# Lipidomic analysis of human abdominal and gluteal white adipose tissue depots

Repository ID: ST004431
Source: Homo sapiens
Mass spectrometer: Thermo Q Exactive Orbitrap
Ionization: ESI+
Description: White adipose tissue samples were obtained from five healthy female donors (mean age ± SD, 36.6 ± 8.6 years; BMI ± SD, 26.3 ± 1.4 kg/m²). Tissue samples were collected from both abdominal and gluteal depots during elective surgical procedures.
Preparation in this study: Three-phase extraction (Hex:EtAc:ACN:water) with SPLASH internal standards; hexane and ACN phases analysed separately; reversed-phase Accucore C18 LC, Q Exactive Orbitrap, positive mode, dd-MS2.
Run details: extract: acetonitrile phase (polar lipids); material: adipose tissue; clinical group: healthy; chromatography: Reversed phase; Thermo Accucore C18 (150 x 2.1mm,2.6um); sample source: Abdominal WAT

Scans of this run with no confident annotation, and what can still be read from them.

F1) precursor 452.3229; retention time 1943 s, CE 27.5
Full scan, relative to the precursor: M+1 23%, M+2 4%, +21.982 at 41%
minor (<15%): 57.071 [C4H9+] 69.071 71.086 [C5H11+] 87.081 101.097 [C6H13O+] 111.045 [C6H7O2+] 120.988 121.123 151.097 157.086 [C8H13O3+] 167.129 173.081 [C8H13O4+] 177.113 [C8H17O4+] 195.123 255.160 261.134
intermediate (15-50%): 96.964 107.071 [C4H11O3+] 133.086 [C6H13O3+] 149.117 [C7H17O3+] 217.108 [C10H17O5+] 239.149 [C10H23O6+] 317.196
dominant (>50%): 89.060 [C4H9O2+] 145.123 [C8H17O2+] 155.071 [C8H11O3+] 163.133 [C8H19O3+]
Annotation?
Likely Bis[2-(2-butoxyethoxy)ethyl] hexandioate, CCCCOCCOCCOC(=O)CCCCC(=O)OCCOCCOCCCC (C22H42O8, [M+NH4]+). Estimated probability 0.72.
Ranked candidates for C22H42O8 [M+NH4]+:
  Bis[2-(2-butoxyethoxy)ethyl] hexandioate, CCCCOCCOCCOC(=O)CCCCC(=O)OCCOCCOCCCC: 0.72
  none of these: 0.28

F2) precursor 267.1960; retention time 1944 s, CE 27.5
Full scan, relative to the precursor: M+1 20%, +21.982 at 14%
minor (<15%): 57.071 [C4H9+] 59.050 [C3H7O+] 62.983 69.071 [C5H9+] 71.086 [C5H11+] 80.949 81.071 [C6H9+] 82.946 83.086 [C6H11+] 85.102 [C6H13+] 96.964 107.086 [C8H11+] 109.102 [C8H13+] 119.086 [C9H11+] 121.102 [C9H13+] 123.117 [C9H15+] 135.117 [C10H15+] 147.117 [C11H15+] 149.133 [C11H17+] 161.133 [C12H17+] 165.128 [C11H17O+] 173.133 [C13H17+ (loss of C3H10O3)] 177.164 [C13H21+ (loss of C3H6O3)] 207.175 [C14H23O+ (loss of C2H4O2)] 221.190 [C15H25O+ (loss of CH2O2)]
intermediate (15-50%): 95.086 [C7H11+] 133.102 [C10H13+] 159.042 163.148 [C12H19+] 189.164 [C14H21+ (loss of C2H6O3)] 203.180 [C15H23+ (loss of CH2O2 + H2O)] 213.164 [C16H21+ (loss of 3 H2O)] 231.175 [C16H23O+ (loss of 2 H2O)] 249.185 [C16H25O2+ (loss of H2O)] 267.196 [precursor]
dominant (>50%): 98.985
What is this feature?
Composition C16H27O3+; not identified further. Estimated probability 0.96.

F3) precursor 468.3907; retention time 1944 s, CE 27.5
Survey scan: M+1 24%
minor (<15%): 57.071 [C4H9+] 61.065 62.983 71.086 [C5H11+] 85.102 [C6H13+] 87.081 [C5H11O+] 90.977 95.086 96.964 107.071 [C4H11O3+] 109.102 120.987 121.123 149.118 [C7H17O3+] 206.895 239.149 [C10H23O6+] 465.336
intermediate (15-50%): 80.949 128.954 177.113 216.923 283.176 [C12H27O7+]
dominant (>50%): 89.060 133.086
What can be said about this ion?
C24H54NO7+; most likely C24H50O7 as [M+NH4]+. No structure assigned. Likely class: Organooxygen compounds. Estimated probability 0.78.
Ranked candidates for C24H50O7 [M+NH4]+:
  Hexaethylene glycol monododecyl ether, CCCCCCCCCCCCOCCOCCOCCOCCOCCOCCO: 0.36
  none of these: 0.64

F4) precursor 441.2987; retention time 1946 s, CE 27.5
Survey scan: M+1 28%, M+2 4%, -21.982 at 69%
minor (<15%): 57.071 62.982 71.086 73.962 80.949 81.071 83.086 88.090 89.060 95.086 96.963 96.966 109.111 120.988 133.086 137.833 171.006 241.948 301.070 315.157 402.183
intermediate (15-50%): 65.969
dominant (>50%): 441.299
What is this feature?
Composition C26H42NaO4+; not identified further.

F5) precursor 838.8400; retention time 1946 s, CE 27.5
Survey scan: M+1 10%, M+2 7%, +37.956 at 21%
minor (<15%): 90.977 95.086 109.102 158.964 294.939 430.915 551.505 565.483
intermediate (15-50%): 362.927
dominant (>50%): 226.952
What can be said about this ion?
Likely salt cluster ion: C12O12F18Na7+. A better scan would help confirm this. Estimated probability 0.80.

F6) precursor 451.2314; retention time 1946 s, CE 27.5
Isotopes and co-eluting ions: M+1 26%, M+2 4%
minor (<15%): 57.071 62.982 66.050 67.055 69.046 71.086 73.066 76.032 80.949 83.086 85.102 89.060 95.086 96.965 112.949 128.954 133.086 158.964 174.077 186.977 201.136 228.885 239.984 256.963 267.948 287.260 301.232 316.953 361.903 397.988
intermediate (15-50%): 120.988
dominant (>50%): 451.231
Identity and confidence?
Ion formula probably C22H36NaO8+. Another ion of the same compound would help confirm this.

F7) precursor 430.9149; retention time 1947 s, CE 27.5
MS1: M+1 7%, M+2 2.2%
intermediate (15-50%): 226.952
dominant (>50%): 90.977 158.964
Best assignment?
Likely salt cluster ion: C6H6O12Na7+. Estimated probability 0.84.

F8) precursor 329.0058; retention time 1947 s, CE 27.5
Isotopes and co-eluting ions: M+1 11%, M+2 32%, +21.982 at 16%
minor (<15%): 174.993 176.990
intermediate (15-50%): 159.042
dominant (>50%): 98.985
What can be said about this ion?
Ion formula probably C9H19Cl3O4P+. The selected precursor is its M+2 isotope peak.
